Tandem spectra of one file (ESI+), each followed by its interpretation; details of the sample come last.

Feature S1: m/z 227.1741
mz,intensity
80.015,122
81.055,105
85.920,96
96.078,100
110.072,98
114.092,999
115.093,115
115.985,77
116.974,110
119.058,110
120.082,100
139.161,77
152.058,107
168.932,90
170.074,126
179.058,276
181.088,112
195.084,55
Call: The ion at 114.092 would be the monomer if this is a proton-bound dimer. No confident formula. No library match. Eluted at 1.2 min.

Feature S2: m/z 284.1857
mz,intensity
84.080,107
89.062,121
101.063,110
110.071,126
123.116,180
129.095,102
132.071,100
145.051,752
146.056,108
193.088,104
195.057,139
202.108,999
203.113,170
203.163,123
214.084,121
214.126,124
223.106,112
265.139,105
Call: Best ion formula, uncertain: C15H26NO4+. Confidence 0.61. Eluted at 3.2 min.
Annotated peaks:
203.163 C11H23O3+ loss of C4H3NO
202.108 C9H16NO4+ loss of C6H10
145.051 C6H9O4+
123.116 C9H15+
84.080 C5H10N+

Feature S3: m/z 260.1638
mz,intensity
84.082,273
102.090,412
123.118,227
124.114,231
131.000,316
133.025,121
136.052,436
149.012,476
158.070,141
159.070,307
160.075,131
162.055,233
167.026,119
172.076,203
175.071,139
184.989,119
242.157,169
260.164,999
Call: Best ion formula, uncertain: C16H22NO2+. Eluted at 5.5 min.

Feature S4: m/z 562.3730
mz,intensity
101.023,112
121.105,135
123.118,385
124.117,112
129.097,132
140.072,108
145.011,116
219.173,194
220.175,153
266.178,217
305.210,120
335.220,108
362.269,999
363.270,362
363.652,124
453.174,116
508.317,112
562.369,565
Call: Fragments with one fitting formula: 123.118 C9H15+, 101.023 C4H5O3+. No confident formula. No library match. Eluted at 5.9 min.

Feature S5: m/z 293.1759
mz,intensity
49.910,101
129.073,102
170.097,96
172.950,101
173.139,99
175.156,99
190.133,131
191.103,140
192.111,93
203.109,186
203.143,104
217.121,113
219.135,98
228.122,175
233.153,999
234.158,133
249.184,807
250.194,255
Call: Ion C17H25O4+, likely [M+H]+ of C17H24O4; structure open. Confidence 0.82. Eluted at 6.6 min.
Annotated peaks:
249.184 C16H25O2+ loss of CO2
233.153 C15H21O2+ loss of C2H4O2
217.121 C14H17O2+ loss of C3H8O2
203.143 C14H19O+ loss of C3H6O3

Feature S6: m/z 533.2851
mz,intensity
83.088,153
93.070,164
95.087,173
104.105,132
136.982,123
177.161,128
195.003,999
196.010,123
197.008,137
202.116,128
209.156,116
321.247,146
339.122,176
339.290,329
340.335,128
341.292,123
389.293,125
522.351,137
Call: Fragments with one fitting formula: 93.070 C7H9+. No confident formula. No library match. Eluted at 6.9 min.

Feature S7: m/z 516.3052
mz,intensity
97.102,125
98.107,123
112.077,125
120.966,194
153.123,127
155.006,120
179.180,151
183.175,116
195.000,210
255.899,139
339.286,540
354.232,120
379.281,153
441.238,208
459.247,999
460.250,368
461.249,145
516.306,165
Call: Probably LPE 19:1, C24H48NO7P, as [M+Na]+. Confidence 0.75. Eluted at 6.9 min.
Annotated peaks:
516.306 precursor
459.247 C21H41NaO7P+ loss of C3H7N
441.238 C21H39NaO6P+ loss of C3H9NO
379.281 C21H40NaO4+
339.286 C19H40NaO3+
183.175 C12H23O+
179.180 C13H23+
112.077 C6H10NO+
97.102 C7H13+

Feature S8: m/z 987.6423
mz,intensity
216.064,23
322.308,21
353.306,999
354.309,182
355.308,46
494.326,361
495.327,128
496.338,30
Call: Best ion formula, uncertain: C48H97N2O14P2+. Likely class: Glycerophospholipids. Confidence 0.83. Eluted at 7.1 min.

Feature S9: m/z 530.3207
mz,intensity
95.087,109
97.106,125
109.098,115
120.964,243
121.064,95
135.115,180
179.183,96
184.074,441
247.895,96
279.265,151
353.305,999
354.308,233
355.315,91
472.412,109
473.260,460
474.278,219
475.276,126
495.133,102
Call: Tentative formulas, best first: C25H50NNaO7P+ 0.28. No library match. Eluted at 7.2 min.

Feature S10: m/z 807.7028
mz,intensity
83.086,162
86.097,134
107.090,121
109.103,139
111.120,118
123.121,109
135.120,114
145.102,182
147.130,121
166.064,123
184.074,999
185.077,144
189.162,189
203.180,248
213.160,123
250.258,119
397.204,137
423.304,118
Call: Fragments with one fitting formula: 145.102 C11H13+, 86.097 C5H12N+, 83.086 C6H11+. No confident formula. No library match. Eluted at 7.6 min.

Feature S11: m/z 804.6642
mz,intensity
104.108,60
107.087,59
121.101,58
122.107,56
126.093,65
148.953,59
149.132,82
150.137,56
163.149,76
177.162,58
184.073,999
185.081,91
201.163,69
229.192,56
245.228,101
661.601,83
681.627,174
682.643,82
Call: Fragments with one fitting formula: 163.149 C12H19+, 121.101 C9H13+, 104.108 C5H14NO+. No confident formula. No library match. Eluted at 7.6 min.

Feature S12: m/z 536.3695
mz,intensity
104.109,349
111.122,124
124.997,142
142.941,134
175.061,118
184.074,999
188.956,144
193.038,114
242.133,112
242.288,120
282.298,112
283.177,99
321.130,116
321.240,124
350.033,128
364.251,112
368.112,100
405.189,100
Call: Best ion formula, uncertain: C27H55NO7P+. Much of the strong signal is not assigned to this ion. Eluted at 7.7 min.

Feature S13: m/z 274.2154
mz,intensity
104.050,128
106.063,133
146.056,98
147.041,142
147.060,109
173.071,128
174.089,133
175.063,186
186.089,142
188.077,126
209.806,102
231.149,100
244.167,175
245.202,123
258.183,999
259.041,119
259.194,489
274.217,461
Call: Fragments with one fitting formula: 104.050 C7H6N+. No confident formula. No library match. Eluted at 8.5 min.

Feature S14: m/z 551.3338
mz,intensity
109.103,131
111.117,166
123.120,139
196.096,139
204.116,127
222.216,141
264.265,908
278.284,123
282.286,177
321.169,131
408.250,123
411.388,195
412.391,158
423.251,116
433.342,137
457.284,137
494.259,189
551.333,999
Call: Fragments with one fitting formula: 111.117 C8H15+, 109.103 C8H13+. No confident formula. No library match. Eluted at 9.1 min.

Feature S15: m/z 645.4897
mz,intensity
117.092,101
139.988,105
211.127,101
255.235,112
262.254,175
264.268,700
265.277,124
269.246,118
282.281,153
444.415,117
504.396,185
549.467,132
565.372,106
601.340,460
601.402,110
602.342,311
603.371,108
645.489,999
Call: Fragments with one fitting formula: 117.092 C6H13O2+. No confident formula. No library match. Eluted at 10.0 min.

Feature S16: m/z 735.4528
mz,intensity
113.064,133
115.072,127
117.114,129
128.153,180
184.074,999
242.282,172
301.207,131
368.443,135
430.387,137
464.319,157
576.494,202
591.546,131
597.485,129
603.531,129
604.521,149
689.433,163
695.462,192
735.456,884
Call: Fragments with one fitting formula: 117.114 C4H13N4+. No confident formula. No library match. Eluted at 11.8 min.

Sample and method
Study organism: Homo sapiens
Mass spectrometer: maXis
Preparation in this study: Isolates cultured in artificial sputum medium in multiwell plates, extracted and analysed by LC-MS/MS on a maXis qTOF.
Sample metadata: material: culture; medium: artificial sputum medium
Data set: CF Strains ASM Media
Keywords: Cystic Fibrosis, isolates, pathogen
